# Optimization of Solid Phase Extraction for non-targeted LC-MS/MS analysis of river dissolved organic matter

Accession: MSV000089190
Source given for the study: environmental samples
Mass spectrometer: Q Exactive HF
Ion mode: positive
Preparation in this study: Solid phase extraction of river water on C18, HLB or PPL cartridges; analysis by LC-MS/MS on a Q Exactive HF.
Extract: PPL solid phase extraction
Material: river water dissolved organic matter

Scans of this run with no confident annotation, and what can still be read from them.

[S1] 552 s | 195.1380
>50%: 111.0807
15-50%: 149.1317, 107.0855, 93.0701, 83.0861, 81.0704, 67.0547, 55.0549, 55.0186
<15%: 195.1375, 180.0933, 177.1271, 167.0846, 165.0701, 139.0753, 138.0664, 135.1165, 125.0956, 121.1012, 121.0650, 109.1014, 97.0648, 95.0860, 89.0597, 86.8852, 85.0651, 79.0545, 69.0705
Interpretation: C12H19O2+; most likely C12H18O2 as [M+H]+. No structure assigned.
Assigned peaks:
- 55.0186 = C3H3O+ loss of C9H16O
- 55.0549 = C4H7+ loss of C8H12O2
- 67.0547 = C5H7+ loss of C7H12O2
- 69.0705 = C5H9+ loss of C7H10O2
- 79.0545 = C6H7+ loss of C6H12O2
- 81.0704 = C6H9+ loss of C6H10O2
- 83.0861 = C6H11+ loss of C6H8O2
- 85.0651 = C5H9O+ loss of C7H10O
- 93.0701 = C7H9+ loss of C5H10O2
- 95.0860 = C7H11+ loss of C5H8O2
- 97.0648 = C6H9O+ loss of C6H10O
- 107.0855 = C8H11+ loss of C4H8O2
- 109.1014 = C8H13+ loss of C4H6O2
- 111.0807 = C7H11O+ loss of C5H8O
- 121.0650 = C8H9O+ loss of C4H10O
- 121.1012 = C9H13+ loss of C3H6O2
- 125.0956 = C8H13O+ loss of C4H6O
- 135.1165 = C10H15+ loss of C2H4O2
- 139.0753 = C8H11O2+ loss of C4H8
- 149.1317 = C11H17+ loss of CH2O2
- 177.1271 = C12H17O+ loss of H2O
- 195.1375 = precursor

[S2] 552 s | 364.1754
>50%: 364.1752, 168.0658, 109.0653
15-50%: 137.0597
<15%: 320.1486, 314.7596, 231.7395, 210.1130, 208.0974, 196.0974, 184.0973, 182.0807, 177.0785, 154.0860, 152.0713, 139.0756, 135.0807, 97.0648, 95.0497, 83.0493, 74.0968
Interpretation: C19H26NO6+; most likely C19H25NO6 as [M+H]+. No structure assigned.
Assigned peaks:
- 74.0968 = C4H12N+
- 83.0493 = C5H7O+
- 95.0497 = C6H7O+
- 97.0648 = C6H9O+
- 109.0653 = C7H9O+
- 135.0807 = C9H11O+
- 137.0597 = C8H9O2+
- 139.0756 = C8H11O2+
- 152.0713 = C8H10NO2+
- 154.0860 = C8H12NO2+
- 168.0658 = C8H10NO3+ loss of C11H16O3
- 182.0807 = C9H12NO3+ loss of C10H14O3
- 184.0973 = C9H14NO3+ loss of C10H12O3
- 196.0974 = C10H14NO3+ loss of C9H12O3
- 208.0974 = C11H14NO3+ loss of C8H12O3
- 210.1130 = C11H16NO3+ loss of C8H10O3
- 320.1486 = C17H22NO5+ loss of C2H4O
- 364.1752 = precursor

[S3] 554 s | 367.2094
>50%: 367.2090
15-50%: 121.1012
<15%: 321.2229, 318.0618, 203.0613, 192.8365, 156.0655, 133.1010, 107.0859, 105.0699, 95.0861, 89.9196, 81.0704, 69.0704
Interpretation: Low-mass fragments fit 156.0655 C7H10NO3+, 133.1010 C10H13+, 121.1012 C9H13+, 107.0859 C8H11+, 105.0699 C8H9+, 69.0704 C5H9+. No confident formula. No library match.

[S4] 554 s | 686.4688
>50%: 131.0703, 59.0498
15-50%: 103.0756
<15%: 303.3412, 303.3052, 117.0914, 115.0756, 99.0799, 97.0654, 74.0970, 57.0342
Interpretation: C33H68NO13+; most likely C33H64O13 as [M+NH4]+. No structure assigned.
Assigned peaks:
- 57.0342 = C3H5O+
- 59.0498 = C3H7O+
- 103.0756 = C5H11O2+
- 115.0756 = C6H11O2+
- 117.0914 = C6H13O2+
- 131.0703 = C6H11O3+

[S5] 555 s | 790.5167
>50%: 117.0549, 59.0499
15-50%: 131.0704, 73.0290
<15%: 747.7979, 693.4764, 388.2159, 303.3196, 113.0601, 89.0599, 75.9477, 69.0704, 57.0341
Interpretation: Low-mass fragments fit 131.0704 C6H11O3+, 117.0549 C5H9O3+, 113.0601 C6H9O2+. No confident formula. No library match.

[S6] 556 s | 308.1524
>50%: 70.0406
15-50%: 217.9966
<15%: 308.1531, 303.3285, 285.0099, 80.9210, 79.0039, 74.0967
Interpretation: Tentatively Tebuconazole, CC(C)(C)C(O)(CCc1ccc(Cl)cc1)Cn1cncn1 (C16H22ClN3O, [M+H]+).
Possible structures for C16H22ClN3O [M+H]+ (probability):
- Tebuconazole, CC(C)(C)C(O)(CCc1ccc(Cl)cc1)Cn1cncn1, p=65%
- none of these, p=35%

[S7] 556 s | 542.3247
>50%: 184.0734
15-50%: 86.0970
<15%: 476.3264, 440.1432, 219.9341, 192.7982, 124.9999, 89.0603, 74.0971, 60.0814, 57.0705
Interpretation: The ion is C28H49NO7P+.
Assigned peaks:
- 57.0705 = C4H9+
- 60.0814 = C3H10N+
- 74.0971 = C4H12N+
- 86.0970 = C5H12N+
- 124.9999 = C2H6O4P+
- 184.0734 = C5H15NO4P+

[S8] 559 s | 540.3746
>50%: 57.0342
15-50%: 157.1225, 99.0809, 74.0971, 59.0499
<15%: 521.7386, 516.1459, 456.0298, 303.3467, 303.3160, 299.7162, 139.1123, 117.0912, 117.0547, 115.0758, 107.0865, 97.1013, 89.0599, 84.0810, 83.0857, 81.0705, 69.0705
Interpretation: Low-mass fragments fit 157.1225 C9H17O2+, 139.1123 C9H15O+, 117.0912 C6H13O2+, 117.0547 C5H9O3+, 115.0758 C6H11O2+, 99.0809 C6H11O+, 89.0599 C4H9O2+, 84.0810 C5H10N+, 83.0857 C6H11+. No confident formula. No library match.

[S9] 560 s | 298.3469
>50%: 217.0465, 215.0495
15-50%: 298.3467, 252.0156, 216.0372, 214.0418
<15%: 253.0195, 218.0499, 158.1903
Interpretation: Best ion formula, uncertain: C20H44N+. Much of the strong signal is not assigned to this ion.

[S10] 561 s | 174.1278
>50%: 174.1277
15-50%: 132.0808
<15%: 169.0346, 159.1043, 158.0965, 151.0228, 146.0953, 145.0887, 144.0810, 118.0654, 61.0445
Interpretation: Likely 2,2,4-Trimethyl-1,2-dihydroquinoline, CC1=CC(C)(C)Nc2ccccc21 or a close isomer (C12H15N, [M+H]+). Class: Quinolines and derivatives.
Assigned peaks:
- 118.0654 = C8H8N+ loss of C4H8
- 132.0808 = C9H10N+ loss of C3H6
- 144.0810 = C10H10N+ loss of C2H6
- 145.0887 = C10H11N+•
- 158.0965 = C11H12N+ loss of CH4
- 159.1043 = C11H13N+•
- 174.1277 = precursor
Possible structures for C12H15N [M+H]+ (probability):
- 2,2,4-Trimethyl-1,2-dihydroquinoline, CC1=CC(C)(C)Nc2ccccc21, p=43%
- none of these, p=57%

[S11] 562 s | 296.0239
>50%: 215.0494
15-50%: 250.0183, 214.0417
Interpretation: [M+H]+ of C14H11Cl2NO2, probably Diclofenac, O=C(O)Cc1ccccc1Nc1c(Cl)cccc1Cl.
Assigned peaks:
- 214.0417 = C13H9ClN+ loss of CH3ClO2
- 215.0494 = C13H10ClN+•
- 250.0183 = C13H10Cl2N+ loss of CH2O2
Possible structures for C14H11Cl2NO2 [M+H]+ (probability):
- Diclofenac, O=C(O)Cc1ccccc1Nc1c(Cl)cccc1Cl, p=80%
- 2-[3-amino-2-(2,6-dichlorophenyl)phenyl]acetic acid, Nc1cccc(CC(=O)O)c1-c1c(Cl)cccc1Cl, p=5%
- none of these, p=15%

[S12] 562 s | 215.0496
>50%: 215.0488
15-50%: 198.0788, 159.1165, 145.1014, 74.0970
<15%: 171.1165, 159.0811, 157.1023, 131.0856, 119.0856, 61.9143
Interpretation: No confident formula. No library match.

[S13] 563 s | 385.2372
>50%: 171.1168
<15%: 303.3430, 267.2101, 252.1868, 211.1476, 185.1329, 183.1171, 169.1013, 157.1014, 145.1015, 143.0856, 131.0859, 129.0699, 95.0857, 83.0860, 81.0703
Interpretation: C24H33O4+; most likely C24H32O4 as [M+H]+. No structure assigned.
Assigned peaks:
- 129.0699 = C10H9+
- 143.0856 = C11H11+
- 145.1015 = C11H13+
- 157.1014 = C12H13+
- 171.1168 = C13H15+
- 183.1171 = C14H15+
- 185.1329 = C14H17+
Possible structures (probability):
- Abiesadine i, CC(C)(O)c1ccc2c(c1)CCC1C(C)(COC(=O)CCC(=O)O)CCCC21C as [M+H-H2O]+, p=9%
- C=C(C)c1ccc2c(c1)CCC1C(C)(COC(=O)CCC(=O)O)CCCC21C as [M+H]+ (in silico), p=3%
- none of these, p=88%

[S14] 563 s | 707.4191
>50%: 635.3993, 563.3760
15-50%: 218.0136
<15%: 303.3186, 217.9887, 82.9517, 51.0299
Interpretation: C33H64NaO14+; most likely C33H64O14 as [M+Na]+. No structure assigned. Class: Carboxylic acids and derivatives. Another ion of the same compound would help confirm this.
Assigned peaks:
- 563.3760 = C27H56NaO10+ loss of C6H8O4

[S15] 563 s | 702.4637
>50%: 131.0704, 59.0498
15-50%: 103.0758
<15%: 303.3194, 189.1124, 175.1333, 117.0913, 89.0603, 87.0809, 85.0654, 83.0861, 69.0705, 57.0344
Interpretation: C33H68NO14+; most likely C33H64O14 as [M+NH4]+. No structure assigned.
Assigned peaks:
- 59.0498 = C3H7O+
- 69.0705 = C5H9+
- 87.0809 = C5H11O+
- 103.0758 = C5H11O2+
- 117.0913 = C6H13O2+
- 131.0704 = C6H11O3+

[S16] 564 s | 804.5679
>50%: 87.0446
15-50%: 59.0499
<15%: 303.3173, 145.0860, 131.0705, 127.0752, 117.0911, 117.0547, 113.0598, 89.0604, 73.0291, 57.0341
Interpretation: Low-mass fragments fit 131.0705 C6H11O3+, 117.0911 C6H13O2+. No confident formula. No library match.

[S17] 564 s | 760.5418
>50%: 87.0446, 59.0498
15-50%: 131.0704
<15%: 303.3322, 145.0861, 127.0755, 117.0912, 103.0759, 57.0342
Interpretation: Best ion formula, uncertain: C37H78NO14+.
Assigned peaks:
- 59.0498 = C3H7O+
- 87.0446 = C4H7O2+
- 103.0759 = C5H11O2+
- 117.0912 = C6H13O2+
- 127.0755 = C7H11O2+
- 131.0704 = C6H11O3+
- 145.0861 = C7H13O3+

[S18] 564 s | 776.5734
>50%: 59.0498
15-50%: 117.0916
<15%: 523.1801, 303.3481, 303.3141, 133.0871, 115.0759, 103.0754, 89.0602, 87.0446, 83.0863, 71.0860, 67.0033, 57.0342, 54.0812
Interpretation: Best ion formula, uncertain: C38H82NO14+. The call may need more than this one scan.
Assigned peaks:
- 57.0342 = C3H5O+
- 59.0498 = C3H7O+
- 71.0860 = C5H11+
- 83.0863 = C6H11+
- 87.0446 = C4H7O2+
- 89.0602 = C4H9O2+
- 103.0754 = C5H11O2+
- 117.0916 = C6H13O2+
Possible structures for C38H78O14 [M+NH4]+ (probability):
- CCCCCCCCCCCCOCCOCCOCCOCCOCCOCCOCCOCCOCCOCCOCCOCCOCCO, p=23%
- none of these, p=77%

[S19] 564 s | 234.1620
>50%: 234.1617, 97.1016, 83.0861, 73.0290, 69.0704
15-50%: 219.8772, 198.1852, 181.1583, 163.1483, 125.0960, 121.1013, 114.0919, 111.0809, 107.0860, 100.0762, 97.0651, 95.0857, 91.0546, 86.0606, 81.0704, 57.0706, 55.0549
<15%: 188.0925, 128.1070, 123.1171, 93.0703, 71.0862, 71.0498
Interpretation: Best ion formula, uncertain: C12H25ClNO+.
Assigned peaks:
- 55.0549 = C4H7+ loss of C8H18ClNO
- 57.0706 = C4H9+ loss of C8H16ClNO
- 69.0704 = C5H9+ loss of C7H16ClNO
- 71.0498 = C4H7O+ loss of C8H18ClN
- 71.0862 = C5H11+ loss of C7H14ClNO
- 81.0704 = C6H9+ loss of C6H16ClNO
- 83.0861 = C6H11+ loss of C6H14ClNO
- 86.0606 = C4H8NO+ loss of C8H17Cl
- 93.0703 = C7H9+ loss of C5H16ClNO
- 95.0857 = C7H11+ loss of C5H14ClNO
- 97.0651 = C6H9O+ loss of C6H16ClN
- 97.1016 = C7H13+ loss of C5H12ClNO
- 100.0762 = C5H10NO+ loss of C7H15Cl
- 107.0860 = C8H11+ loss of C4H14ClNO
- 111.0809 = C7H11O+ loss of C5H14ClN
- 114.0919 = C6H12NO+ loss of C6H13Cl
- 121.1013 = C9H13+ loss of C3H12ClNO
- 123.1171 = C9H15+ loss of C3H10ClNO
- 125.0960 = C8H13O+ loss of C4H12ClN
- 128.1070 = C7H14NO+ loss of C5H11Cl
- 198.1852 = C12H24NO+ loss of HCl
- 234.1617 = precursor
Possible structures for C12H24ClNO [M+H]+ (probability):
- 12-chlorododecanamide, NC(=O)CCCCCCCCCCCCl, p=37%
- none of these, p=63%
